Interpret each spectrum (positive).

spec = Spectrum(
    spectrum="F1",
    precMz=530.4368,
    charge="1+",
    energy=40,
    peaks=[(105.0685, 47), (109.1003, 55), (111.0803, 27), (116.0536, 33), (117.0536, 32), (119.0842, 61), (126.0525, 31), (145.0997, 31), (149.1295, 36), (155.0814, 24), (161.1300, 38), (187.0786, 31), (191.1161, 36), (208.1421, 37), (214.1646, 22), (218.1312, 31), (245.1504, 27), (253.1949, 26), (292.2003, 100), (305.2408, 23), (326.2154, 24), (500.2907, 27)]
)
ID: By mass alone: 145.0997 C11H13+, 119.0842 C9H11+, 117.0536 C5H9O3+, 111.0803 C7H11O+, 109.1003 C8H13+. Observed at 10.2 min.

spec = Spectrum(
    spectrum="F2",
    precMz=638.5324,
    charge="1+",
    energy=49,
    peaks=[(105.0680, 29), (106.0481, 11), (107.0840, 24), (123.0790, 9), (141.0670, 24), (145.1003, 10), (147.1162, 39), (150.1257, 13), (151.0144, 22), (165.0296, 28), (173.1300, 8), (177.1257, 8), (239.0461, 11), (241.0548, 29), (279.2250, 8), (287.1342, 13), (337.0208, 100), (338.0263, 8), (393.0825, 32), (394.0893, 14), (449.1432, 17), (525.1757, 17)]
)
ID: By mass alone: 147.1162 C11H15+, 145.1003 C11H13+. Observed at 10.3 min.

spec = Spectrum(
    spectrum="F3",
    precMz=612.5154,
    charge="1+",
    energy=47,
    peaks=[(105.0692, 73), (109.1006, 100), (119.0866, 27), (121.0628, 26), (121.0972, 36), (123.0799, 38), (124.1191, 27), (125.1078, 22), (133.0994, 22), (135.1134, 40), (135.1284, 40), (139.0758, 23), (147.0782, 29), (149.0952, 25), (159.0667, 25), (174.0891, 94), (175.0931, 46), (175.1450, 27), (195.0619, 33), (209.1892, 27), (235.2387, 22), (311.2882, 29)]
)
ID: By mass alone: 149.0952 C10H13O+, 123.0799 C8H11O+, 109.1006 C8H13+, 105.0692 C8H9+. Observed at 10.3 min.

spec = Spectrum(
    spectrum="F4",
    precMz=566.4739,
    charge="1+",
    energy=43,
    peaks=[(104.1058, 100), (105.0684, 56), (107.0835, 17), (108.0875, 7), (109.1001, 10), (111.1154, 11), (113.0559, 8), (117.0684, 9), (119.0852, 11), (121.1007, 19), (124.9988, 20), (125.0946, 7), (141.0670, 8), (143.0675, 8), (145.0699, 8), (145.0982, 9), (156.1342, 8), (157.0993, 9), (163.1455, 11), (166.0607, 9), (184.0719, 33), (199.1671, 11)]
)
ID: By mass alone: 121.1007 C9H13+, 119.0852 C9H11+, 109.1001 C8H13+, 104.1058 C5H14NO+. Observed at 10.3 min.

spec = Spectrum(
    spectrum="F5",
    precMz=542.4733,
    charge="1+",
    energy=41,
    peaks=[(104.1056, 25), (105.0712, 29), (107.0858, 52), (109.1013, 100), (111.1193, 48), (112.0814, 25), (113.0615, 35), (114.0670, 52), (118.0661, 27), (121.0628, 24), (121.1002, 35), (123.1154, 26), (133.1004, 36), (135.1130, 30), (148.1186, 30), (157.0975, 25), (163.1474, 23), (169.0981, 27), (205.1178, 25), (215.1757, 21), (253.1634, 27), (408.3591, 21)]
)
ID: By mass alone: 163.1474 C12H19+, 133.1004 C10H13+, 123.1154 C9H15+, 121.1002 C9H13+, 109.1013 C8H13+, 104.1056 C5H14NO+. Observed at 10.3 min.

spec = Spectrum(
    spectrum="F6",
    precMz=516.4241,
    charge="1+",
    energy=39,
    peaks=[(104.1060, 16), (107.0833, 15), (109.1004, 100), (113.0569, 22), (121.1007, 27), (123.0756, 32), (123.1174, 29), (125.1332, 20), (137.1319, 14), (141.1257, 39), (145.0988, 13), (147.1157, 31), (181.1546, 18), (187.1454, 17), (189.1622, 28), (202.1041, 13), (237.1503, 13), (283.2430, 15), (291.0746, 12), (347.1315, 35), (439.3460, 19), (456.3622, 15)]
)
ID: By mass alone: 147.1157 C11H15+, 137.1319 C10H17+, 121.1007 C9H13+, 109.1004 C8H13+, 104.1060 C5H14NO+. Observed at 10.4 min.

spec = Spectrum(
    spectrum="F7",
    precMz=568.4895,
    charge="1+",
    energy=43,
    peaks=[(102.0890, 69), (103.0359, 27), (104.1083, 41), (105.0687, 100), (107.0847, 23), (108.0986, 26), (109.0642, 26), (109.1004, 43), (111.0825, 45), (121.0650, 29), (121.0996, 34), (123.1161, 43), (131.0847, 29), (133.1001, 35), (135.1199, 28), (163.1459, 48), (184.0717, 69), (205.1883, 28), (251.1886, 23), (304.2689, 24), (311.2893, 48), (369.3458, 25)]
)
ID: By mass alone: 133.1001 C10H13+, 131.0847 C10H11+, 123.1161 C9H15+, 109.1004 C8H13+, 109.0642 C7H9O+, 107.0847 C8H11+, 105.0687 C8H9+. Observed at 10.4 min.

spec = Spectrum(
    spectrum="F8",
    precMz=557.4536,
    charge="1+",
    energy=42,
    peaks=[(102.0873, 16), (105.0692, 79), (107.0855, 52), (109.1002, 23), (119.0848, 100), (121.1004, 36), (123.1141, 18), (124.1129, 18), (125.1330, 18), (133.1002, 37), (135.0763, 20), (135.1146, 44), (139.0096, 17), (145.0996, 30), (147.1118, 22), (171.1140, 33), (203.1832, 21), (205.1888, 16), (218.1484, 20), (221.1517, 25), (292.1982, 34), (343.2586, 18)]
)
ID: Ion formula probably C36H61O4+. Observed at 10.4 min.

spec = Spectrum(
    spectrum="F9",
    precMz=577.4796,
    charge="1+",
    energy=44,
    peaks=[(101.0586, 18, "C5H9O2+"), (104.9999, 100), (105.0687, 28, "C8H9+"), (106.0016, 14), (107.0846, 74, "C8H11+"), (109.1002, 60, "C8H13+"), (115.0772, 24), (119.0853, 42, "C9H11+"), (121.1000, 23, "C9H13+"), (123.1161, 23, "C9H15+"), (125.0964, 35), (129.0678, 12), (131.0835, 19), (133.1013, 33, "C10H13+"), (137.1327, 13), (163.1099, 23, "C11H15O+"), (163.1519, 21), (177.1623, 15, "C13H21+"), (203.1776, 18, "C15H23+"), (221.1515, 13, "C14H21O2+"), (292.2097, 20), (293.2478, 16)]
)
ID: Ion formula probably C36H65O5+. Observed at 10.5 min.

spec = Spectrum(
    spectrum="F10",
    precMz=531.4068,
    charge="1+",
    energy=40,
    peaks=[(105.0001, 100, "C3H5O2S+"), (106.0017, 3), (212.1093, 3)]
)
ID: Ion formula probably C30H59O5S+. This scan alone may not settle the call. Observed at 10.5 min.
Ranked candidates for C30H58O5S [M+H]+: Didodecyl 3,3'-sulphinylbispropionate, CCCCCCCCCCCCOC(=O)CC[S+]([O-])CCC(=O)OCCCCCCCCCCCC: 0.27 | none of these: 0.73

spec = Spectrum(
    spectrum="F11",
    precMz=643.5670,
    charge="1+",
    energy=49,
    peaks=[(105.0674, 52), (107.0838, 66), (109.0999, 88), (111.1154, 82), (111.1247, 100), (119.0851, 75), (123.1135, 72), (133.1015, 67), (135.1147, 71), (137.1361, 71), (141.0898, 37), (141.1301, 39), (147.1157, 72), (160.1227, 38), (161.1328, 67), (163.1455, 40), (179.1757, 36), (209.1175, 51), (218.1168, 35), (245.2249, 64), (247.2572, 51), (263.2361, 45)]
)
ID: Ion formula probably C38H76NO6+. The selected precursor is its M+1 isotope peak. Observed at 10.5 min.

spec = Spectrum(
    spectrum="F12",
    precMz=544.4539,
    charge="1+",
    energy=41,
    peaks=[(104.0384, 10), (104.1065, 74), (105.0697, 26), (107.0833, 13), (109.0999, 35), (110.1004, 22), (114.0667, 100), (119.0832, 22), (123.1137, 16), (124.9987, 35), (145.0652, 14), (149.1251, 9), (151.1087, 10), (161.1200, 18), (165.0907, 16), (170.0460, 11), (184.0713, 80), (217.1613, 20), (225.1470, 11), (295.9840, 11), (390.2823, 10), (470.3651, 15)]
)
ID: By mass alone: 165.0907 C10H13O2+, 109.0999 C8H13+, 105.0697 C8H9+, 104.1065 C5H14NO+. Observed at 10.5 min.

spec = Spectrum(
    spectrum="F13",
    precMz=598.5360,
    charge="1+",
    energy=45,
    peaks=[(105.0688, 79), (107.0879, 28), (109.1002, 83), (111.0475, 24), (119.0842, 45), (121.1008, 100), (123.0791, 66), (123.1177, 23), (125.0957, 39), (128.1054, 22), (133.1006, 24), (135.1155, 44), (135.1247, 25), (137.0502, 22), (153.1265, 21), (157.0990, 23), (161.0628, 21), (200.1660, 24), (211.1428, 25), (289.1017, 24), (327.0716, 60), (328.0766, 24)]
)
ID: Candidate ion formulas, none certain: C36H72NO5+ 0.59. Under C36H72NO5+: peaks explained: 153.1265 C10H17O+, 135.1155 C10H15+, 133.1006 C10H13+, 125.0957 C8H13O+, 123.0791 C8H11O+, 121.1008 C9H13+, 119.0842 C9H11+, 109.1002 C8H13+, 105.0688 C8H9+. Observed at 10.5 min.

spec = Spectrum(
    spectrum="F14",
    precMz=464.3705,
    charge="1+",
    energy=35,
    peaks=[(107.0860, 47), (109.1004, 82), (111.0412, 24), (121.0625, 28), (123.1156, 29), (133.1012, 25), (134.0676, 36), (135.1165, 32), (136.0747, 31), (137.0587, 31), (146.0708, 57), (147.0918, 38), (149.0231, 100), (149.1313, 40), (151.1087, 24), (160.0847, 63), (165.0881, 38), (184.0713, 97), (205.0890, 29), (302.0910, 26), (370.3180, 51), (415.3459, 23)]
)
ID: By mass alone: 149.1313 C11H17+, 135.1165 C10H15+, 123.1156 C9H15+, 109.1004 C8H13+. Observed at 10.5 min.

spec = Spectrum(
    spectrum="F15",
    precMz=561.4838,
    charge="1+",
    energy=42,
    peaks=[(105.0692, 63, "C8H9+"), (107.0847, 100, "C8H11+"), (109.1006, 79, "C8H13+"), (119.0854, 29, "C9H11+"), (121.1013, 90, "C9H13+"), (123.1151, 54), (125.0577, 23), (125.0960, 15, "C8H13O+"), (131.0833, 44), (133.0997, 50, "C10H13+"), (135.1149, 53), (137.1282, 15), (143.0827, 17), (147.1159, 28, "C11H15+"), (149.0924, 24), (149.1320, 45, "C11H17+"), (159.1156, 29, "C12H15+"), (161.1309, 23, "C12H17+"), (163.1110, 22, "C11H15O+"), (171.1149, 28, "C13H15+"), (179.1795, 19), (255.2068, 16)]
)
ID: Ion formula probably C36H65O4+. This scan alone may not settle the call. Observed at 10.5 min.

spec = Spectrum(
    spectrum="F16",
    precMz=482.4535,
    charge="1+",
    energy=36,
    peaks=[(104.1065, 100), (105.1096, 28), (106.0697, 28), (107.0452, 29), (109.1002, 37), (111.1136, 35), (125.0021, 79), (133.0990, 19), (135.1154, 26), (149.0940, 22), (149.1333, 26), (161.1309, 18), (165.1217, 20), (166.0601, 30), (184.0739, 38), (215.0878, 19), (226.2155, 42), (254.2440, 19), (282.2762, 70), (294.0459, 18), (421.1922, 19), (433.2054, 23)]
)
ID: By mass alone: 165.1217 C6H17N2O3+, 161.1309 C12H17+, 135.1154 C10H15+, 109.1002 C8H13+, 104.1065 C5H14NO+. Observed at 10.5 min.

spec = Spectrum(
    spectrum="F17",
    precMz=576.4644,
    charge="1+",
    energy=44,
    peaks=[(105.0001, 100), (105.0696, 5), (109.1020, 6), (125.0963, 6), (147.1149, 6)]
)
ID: Candidate ion formulas, none certain: C32H66NO5S+ 0.10. Observed at 10.6 min.

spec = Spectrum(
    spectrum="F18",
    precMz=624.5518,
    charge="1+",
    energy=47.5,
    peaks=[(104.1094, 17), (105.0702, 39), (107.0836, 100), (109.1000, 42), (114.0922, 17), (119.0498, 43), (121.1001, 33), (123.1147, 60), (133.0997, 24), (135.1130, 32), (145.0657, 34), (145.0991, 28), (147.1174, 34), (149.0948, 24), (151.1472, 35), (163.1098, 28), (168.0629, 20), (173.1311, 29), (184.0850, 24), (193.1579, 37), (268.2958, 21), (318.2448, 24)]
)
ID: Ion formula probably C38H74NO5+. Another ion of the same compound would help confirm this. Observed at 10.6 min.

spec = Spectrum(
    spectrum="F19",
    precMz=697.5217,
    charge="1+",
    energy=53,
    peaks=[(104.1058, 13, "C5H14NO+"), (105.0641, 20), (109.1004, 23, "C8H13+"), (145.0804, 10), (146.9822, 100), (159.0758, 29, "C6H11N2O3+"), (159.1158, 16, "C12H15+"), (161.0580, 9, "C10H9O2+"), (166.1226, 11, "C10H16NO+"), (184.0708, 11), (206.1072, 15), (237.0865, 24), (238.2609, 9), (254.2276, 9), (263.2463, 10, "C17H31N2+"), (264.2667, 17, "C18H34N+"), (280.2609, 10, "C18H34NO+"), (297.2736, 9), (400.3013, 12), (419.3215, 12, "C23H44N2NaO3+"), (483.1536, 11), (514.4528, 16)]
)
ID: Composition C37H75N2NaO6P+; not identified further. Another ion of the same compound would help confirm this. Observed at 10.6 min.

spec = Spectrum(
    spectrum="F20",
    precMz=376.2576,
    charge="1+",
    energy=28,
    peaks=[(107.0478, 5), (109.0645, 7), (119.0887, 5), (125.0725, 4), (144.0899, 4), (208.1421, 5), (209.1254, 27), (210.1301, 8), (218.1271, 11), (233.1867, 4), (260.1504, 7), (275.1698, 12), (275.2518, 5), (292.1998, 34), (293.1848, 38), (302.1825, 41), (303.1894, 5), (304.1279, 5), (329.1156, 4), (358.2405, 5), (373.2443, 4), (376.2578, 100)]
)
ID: Composition C21H34N3O3+; not identified further. This scan alone may not settle the call. Observed at 10.6 min.

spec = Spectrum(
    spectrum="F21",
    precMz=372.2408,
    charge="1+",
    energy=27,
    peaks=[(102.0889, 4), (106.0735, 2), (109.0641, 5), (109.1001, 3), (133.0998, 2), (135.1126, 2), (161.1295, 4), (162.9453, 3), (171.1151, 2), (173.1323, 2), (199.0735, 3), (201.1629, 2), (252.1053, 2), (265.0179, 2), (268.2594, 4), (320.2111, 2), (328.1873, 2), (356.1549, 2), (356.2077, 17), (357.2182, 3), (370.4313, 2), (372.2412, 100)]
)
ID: Ion formula probably C25H30N3+. Observed at 10.7 min.

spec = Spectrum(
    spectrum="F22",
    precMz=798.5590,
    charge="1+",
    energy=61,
    peaks=[(124.9990, 28, "C2H6O4P+"), (166.0609, 4), (184.0723, 100, "C5H15NO4P+"), (185.0745, 6), (227.1982, 29, "C14H27O2+")]
)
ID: Probably PC 36:4;O, C44H80NO9P, as [M+H]+. Observed at 10.7 min.

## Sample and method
Organism: Homo sapiens
Mass spectrometer: Agilent 6550 QTOF
Method: RPLC positive mode
Material: follicular fluid
Clinical group: unexplained infertility
Sample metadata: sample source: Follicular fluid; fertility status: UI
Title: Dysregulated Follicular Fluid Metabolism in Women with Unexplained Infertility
